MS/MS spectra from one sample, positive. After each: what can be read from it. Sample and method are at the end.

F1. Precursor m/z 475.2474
strong (>30%): 475.248 [C22H39N2O7S+ (precursor)] 253.143 [C14H21O4+] 85.029 [C4H5O2+] 315.148 [C12H27O7S+]
medium (5-30%): 151.112 [C10H15O+] 122.027 [C3H8NO2S+] 169.122 [C10H17O2+] 144.102 [C7H14NO2+] 130.086 [C6H12NO2+] 164.037 [C5H10NO3S+] 256.154 [C13H22NO4+] 123.117 [C9H15+] 297.136 203.059 254.147 333.159 314.232 [C17H32NO4+] 298.201 [C16H28NO4+] 109.101 [C8H13+] 316.152 346.204 [C17H32NO4S+]
weak (<5%): 185.048 [C5H13O5S+] 130.050 [C5H8NO3+] 281.141 313.224 205.075 [C14H9N2+] 133.101 [C10H13+] 271.122 [C10H23O6S+]
Result: Ion C22H39N2O7S+, likely [M+H]+ of C22H38N2O7S; structure open. (p = 0.77). RT = 4.0 min.
Ranked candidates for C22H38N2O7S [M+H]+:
  CCCCCC=CC(CC(=O)OC(CC(=O)[O-])C[N+](C)(C)C)SCC(NC(C)=O)C(=O)O (in silico): 0.12
  CCCCCC=CC(CC(=O)OC(CCC(=O)[O-])[N+](C)(C)C)SCC(NC(C)=O)C(=O)O (in silico): 0.04
  not listed: 0.84

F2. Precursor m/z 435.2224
strong (>30%): 223.169 [C14H23O2+] 139.111 [C9H15O+] 205.158 [C14H21O+] 141.018 [C6H5O4+]
medium (5-30%): 113.096 [C7H13O+] 181.085 [C10H13O3+] 187.148 [C14H19+] 224.172 177.164 [C13H21+] 163.148 [C12H19+] 99.081 [C6H11O+] 149.096 [C10H13O+] 121.101 [C9H13+] 195.174 [C13H23O+] 95.085 [C7H11+] 107.085 [C8H11+] 135.080 [C9H11O+] 93.070 [C7H9+] 140.115 241.179 [C14H25O3+] 139.076 [C8H11O2+] 223.097 [C12H15O4+] 85.101 [C6H13+] 131.086 [C10H11+] 206.161 205.124 [C13H17O2+] 145.101 [C11H13+] 259.128
Result: Ion C20H35O10+, likely [M+H]+ of C20H34O10; structure open. (p = 0.89). RT = 4.0 min

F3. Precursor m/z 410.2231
strong (>30%): 231.140 153.127 [C10H17O+] 161.132 [C12H17+] 135.117 [C10H15+] 137.132 [C10H17+] 237.146 179.143 [C12H19O+] 141.018 [C6H5O4+] 392.212 [C18H34NO6S+ (H2O lost)]
medium (5-30%): 95.085 [C7H11+] 107.086 [C8H11+] 171.137 [C10H19O2+] 143.088 [C8H15S+] 119.085 [C9H11+] 111.117 [C8H15+] 81.072 232.147 162.135 163.148 [C12H19+] 235.132 97.065 [C6H9O+] 154.130 138.135 181.158 [C12H21O+] 93.069 [C7H9+] 410.221 [C18H36NO7S+ (precursor)] 121.103 133.101 [C10H13+]
Result: Ion C18H36NO7S+, likely [M+H]+ of C18H35NO7S; structure open. This scan alone may not settle the call. (p = 0.71). RT = 4.2 min

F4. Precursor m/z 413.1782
strong (>30%): 237.146 [C12H22NaO3+] 153.127 [C10H17O+]
medium (5-30%): 135.117 [C10H15+] 181.086 [C10H13O3+] 231.141 135.080 [C9H11O+] 238.150 201.164 [C15H21+] 154.130 199.021 413.180 [C18H30NaO9+ (precursor)] 232.144 109.100 374.203 392.213 107.085 [C8H11+] 141.019 [C6H5O4+] 161.132 [C12H17+] 159.119 171.138 [C10H19O2+] 410.309 177.128 [C12H17O+]
weak (<5%): 111.117 [C8H15+] 163.149 [C12H19+] 119.085 [C9H11+] 95.085 [C7H11+] 136.120 133.100
Result: Ion C18H30NaO9+, likely [M+Na]+ of C18H30O9; structure open. This ion alone may not settle the call. (p = 0.86). RT = 4.2 min

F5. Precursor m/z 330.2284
strong (>30%): 149.060 [C9H9O2+] 330.229 [C17H32NO5+ (precursor)] 85.029 [C4H5O2+] 144.102 [C7H14NO2+]
medium (5-30%): 127.112 [C8H15O+] 105.034 [C7H5O+] 163.073 [C10H11O2+] 197.062 145.051 [C6H9O4+] 150.063 109.101 [C8H13+] 135.082 [C9H11O+] 164.084 129.079 169.122 [C10H17O2+] 286.933 162.113 [C7H16NO3+] 212.107 141.001 81.071 [C6H9+] 162.022 250.934 119.086 [C9H11+] 169.104 173.096 [C12H13O+] 145.104 187.133 [C10H19O3+] 107.085 [C8H11+]
Result: Composition C17H32NO5+; not identified further. This scan alone may not settle the call. (p = 0.98). RT = 4.3 min

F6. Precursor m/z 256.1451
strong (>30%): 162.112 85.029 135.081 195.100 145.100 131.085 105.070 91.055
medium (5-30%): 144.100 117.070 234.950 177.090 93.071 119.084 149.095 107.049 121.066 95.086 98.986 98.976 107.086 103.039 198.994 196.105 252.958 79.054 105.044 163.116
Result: Small ions: 93.071 C7H9+. RT = 4.3 min

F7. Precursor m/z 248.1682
strong (>30%): 135.117 [C10H15+] 153.127 [C10H17O+ (C2H9NOS lost)] 107.086 [C8H11+] 97.065 [C6H9O+] 93.070 [C7H9+]
medium (5-30%): 69.071 [C5H9+] 109.101 [C8H13+] 83.086 [C6H11+] 95.086 [C7H11+] 171.138 [C10H19O2+ (C2H7NS lost)] 84.960 79.054 [C6H7+] 111.116 [C8H15+] 91.055 [C7H7+] 81.070 [C6H9+] 111.080 [C7H11O+] 231.142 [C12H23O2S+ (NH3 lost)] 98.975 136.120 61.013 143.090 [C8H15S+] 105.045 184.969 73.028 [C3H5O2+] 163.003 101.059 [C5H9O2+] 129.130 105.066
Result: Composition C12H26NO2S+; not identified further. This scan alone may not settle the call. (p = 0.96). RT = 4.3 min

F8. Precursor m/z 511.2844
strong (>30%): 511.284 [C26H43N2O6S+ (precursor)]
medium (5-30%): 85.029 [C4H5O2+] 144.102 [C7H14NO2+] 130.085 [C6H12NO2+] 331.191 131.087 145.102 [C11H13+] 187.147 [C14H19+] 183.066 [C9H11O4+] 274.111 [C12H20NO4S+] 159.116 [C12H15+] 201.164 [C15H21+]
weak (<5%): 243.146 117.071 [C9H9+] 335.219 91.054 [C7H7+] 119.085 [C9H11+] 157.048 [C7H9O4+] 376.252 135.115 [C10H15+] 450.267 [C25H40NO4S+ (CH3NO2 lost)] 95.086 [C7H11+] 161.133 [C12H17+] 133.100 [C10H13+] 147.116 [C11H15+] 308.173 332.196 193.047
Result: Best ion formula, uncertain: C26H43N2O6S+. (p = 0.52). RT = 4.4 min

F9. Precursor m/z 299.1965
strong (>30%): 85.029 [C4H5O2+] 130.050 [C5H8NO3+] 84.046 [C4H6NO+]
medium (5-30%): 147.076 [C5H11N2O3+] 144.102 [C7H14NO2+] 243.157 [C13H23O4+ (C2H4N2 lost)] 69.070 [C5H9+] 101.070 [C4H9N2O+] 153.127 [C10H17O+] 232.929 158.928 129.067 [C5H9N2O2+] 140.144 [C9H18N+] 243.127 145.100 [C11H13+] 179.068 209.153 [C13H21O2+ (C2H6N2O2 lost)] 223.087
weak (<5%): 107.087 [C8H11+] 84.960
Result: Ion C15H27N2O4+, likely [M+H]+ of C15H26N2O4; structure open. This scan alone may not settle the call. (p = 0.72). RT = 4.4 min

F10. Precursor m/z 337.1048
strong (>30%): 85.029 [C4H5O2+] 337.105 [C18H18NaO5+ (precursor)]
medium (5-30%): 279.157 250.940 149.133 144.103 258.962 79.056 [C6H7+] 93.070 [C7H9+] 232.928 158.930 222.946 135.117 [C10H15+] 214.914 177.129 157.048 133.100 109.101 [C8H13+] 176.937 150.135 107.085 [C8H11+]
weak (<5%): 198.996 105.073 186.923 194.948 195.138 159.118 [C12H15+] 280.160
Result: [M+Na]+ of C18H18O5; best candidate, uncertain: Diethylene glycol dibenzoate, O=C(OCCOCCOC(=O)c1ccccc1)c1ccccc1. This ion alone may not settle the call. (p = 0.51). RT = 4.5 min

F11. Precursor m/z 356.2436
strong (>30%): 153.128 [C10H17O+] 356.243 [C19H34NO5+ (precursor)] 135.117 [C10H15+]
medium (5-30%): 93.070 [C7H9+] 232.119 [C10H18NO5+] 144.102 [C7H14NO2+] 85.029 [C4H5O2+] 107.086 [C8H11+] 154.131 79.055 [C6H7+] 109.102 [C8H13+] 83.050 [C5H7O+]
weak (<5%): 256.153 [C13H22NO4+] 81.071 [C6H9+] 97.101 [C7H13+] 97.065 173.047 67.056 136.122 261.102 149.132 145.047 105.042 91.051 133.099 155.137 95.087 105.070
Result: Ion C19H34NO5+, likely [M+H]+ of C19H33NO5; structure open. Likely class: Fatty Acyls. (p = 0.86). RT = 4.5 min

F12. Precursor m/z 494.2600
strong (>30%): 169.121 [C10H17O2+] 165.091 [C10H13O2+] 133.101 [C10H13+] 137.095 [C9H13O+] 183.101 [C10H15O3+] 323.184 115.075 [C6H11O2+] 141.127 [C9H17O+]
medium (5-30%): 151.111 [C10H15O+] 109.101 [C8H13+] 283.191 [C16H27O4+] 155.108 [C9H15O2+] 101.026 170.127 187.133 [C10H19O3+] 166.094 107.085 [C8H11+] 201.113 [C10H17O4+] 167.106 [C10H15O2+] 152.115 138.099 141.019 [C6H5O4+] 318.209 [C19H28NO3+] 185.117 [C10H17O3+] 319.191 [C19H27O4+] 105.068 [C8H9+] 156.113
weak (<5%): 125.060 [C7H9O2+]
Result: Ion C22H40NO11+, likely [M+NH4]+ of C22H36O11; structure open. (p = 0.73). RT = 4.6 min

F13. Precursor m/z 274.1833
strong (>30%): 95.086 [C7H11+] 169.105 [C10H17S+] 234.952 81.070 [C6H9+] 161.133 [C12H17+] 137.132 [C10H17+]
medium (5-30%): 135.116 [C10H15+] 69.072 93.071 [C7H9+] 119.086 [C9H11+] 105.070 [C8H9+] 158.927 216.940 133.099 [C10H13+] 252.961 123.081 [C8H11O+] 91.054 [C7H7+] 229.124 [C12H21O2S+ (C2H7N lost)] 83.087 [C6H11+] 79.054 [C6H7+] 98.975 136.121 85.011 [C4H5S+] 109.064 [C7H9O+] 176.938 85.066 [C5H9O+] 170.111 107.087 [C8H11+]
Result: Best ion formula, uncertain: C14H28NO2S+. (p = 0.76). RT = 4.7 min

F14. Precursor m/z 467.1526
strong (>30%): 291.120 [C14H20NaO5+]
medium (5-30%): 292.124 209.117 406.177
weak (<5%): 253.133 467.152 [C20H28NaO11+ (precursor)] 407.177 210.120 297.123 285.121 299.118 211.121 293.170 250.938 343.128 251.126 214.917 273.105 267.088 289.128 289.176 288.165 232.926 201.129 199.020 389.162 187.002 217.030
Result: Ion C20H28NaO11+, likely [M+Na]+ of C20H28O11; structure open. (p = 0.87). RT = 4.7 min

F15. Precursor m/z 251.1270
strong (>30%): 209.117 [C12H17O3+ (C2H2O lost)] 153.054 [C8H9O3+ (C6H10O lost)]
medium (5-30%): 139.038 [C7H7O3+] 135.044 [C8H7O2+] 210.120 98.974 116.987
weak (<5%): 121.028 [C7H5O2+] 135.080 107.084 84.961 91.054 140.045 190.946
Result: Ion C14H19O4+, likely [M+H]+ of C14H18O4; structure open. (p = 0.79). RT = 4.8 min

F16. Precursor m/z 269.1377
strong (>30%): 209.117 [C12H17O3+ (C2H4O2 lost)]
medium (5-30%): 153.054 [C8H9O3+] 139.040 [C7H7O3+] 98.976 210.119
weak (<5%): 211.121 135.045 205.125 140.046 107.085 116.984
Result: [M+H]+ of C14H20O5; best candidate, uncertain: CCCCCc1oc(CCC(=O)O)c(C(=O)O)c1C. (p = 0.61). RT = 4.8 min.
Ranked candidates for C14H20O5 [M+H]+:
  CCCCCc1oc(CCC(=O)O)c(C(=O)O)c1C: 0.61
  not listed: 0.39

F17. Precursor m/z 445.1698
strong (>30%): 209.116 [C12H17O3+]
medium (5-30%): 251.128 [C14H19O4+] 210.120 267.199
weak (<5%): 367.139 [C18H23O8+ (C2H6O3 lost)] 269.136 252.132 205.013 275.135 211.122 251.078 191.108 153.056 237.147
Result: Ion C20H29O11+, likely [M+H]+ of C20H28O11; structure open. (p = 0.90). RT = 4.8 min.
Ranked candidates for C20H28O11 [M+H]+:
  CCCCCc1oc(CCC(=O)OC2OC(C(=O)O)C(O)C(O)C2O)c(C(=O)O)c1C (in silico): 0.11
  not listed: 0.89

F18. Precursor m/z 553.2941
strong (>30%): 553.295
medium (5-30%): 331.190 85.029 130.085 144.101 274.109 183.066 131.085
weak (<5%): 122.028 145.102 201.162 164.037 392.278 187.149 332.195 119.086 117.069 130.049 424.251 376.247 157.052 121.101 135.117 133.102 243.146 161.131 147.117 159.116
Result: Losses from the precursor: C5H7NO3 to 424.251. Small ions: 85.029 C4H5O2+. RT = 4.9 min

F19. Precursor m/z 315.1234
strong (>30%): 149.060 [C9H9O2+]
medium (5-30%): 105.035 [C7H5O+] 150.065 176.938 250.939 98.985 109.100 [C8H13+] 116.998 222.941
weak (<5%): 232.929 195.037
Result: [M+H]+ of C18H18O5; best candidate, uncertain: Diethylene glycol dibenzoate, O=C(OCCOCCOC(=O)c1ccccc1)c1ccccc1. This scan alone may not settle the call. (p = 0.55). RT = 5.1 min.
Ranked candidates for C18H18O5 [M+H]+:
  Diethylene glycol dibenzoate, O=C(OCCOCCOC(=O)c1ccccc1)c1ccccc1: 0.55
  not listed: 0.45

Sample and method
Species: Homo sapiens
Mass spectrometer: impact
Preparation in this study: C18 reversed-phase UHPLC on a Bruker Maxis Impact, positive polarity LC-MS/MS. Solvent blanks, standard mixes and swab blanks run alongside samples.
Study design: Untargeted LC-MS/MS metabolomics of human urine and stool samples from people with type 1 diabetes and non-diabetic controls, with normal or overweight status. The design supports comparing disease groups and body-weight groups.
This injection: clinical group: non-type 1 diabetes; material: Urine; method: C18 RP-UHPLC, positive mode, Bruker Maxis Impact
Project: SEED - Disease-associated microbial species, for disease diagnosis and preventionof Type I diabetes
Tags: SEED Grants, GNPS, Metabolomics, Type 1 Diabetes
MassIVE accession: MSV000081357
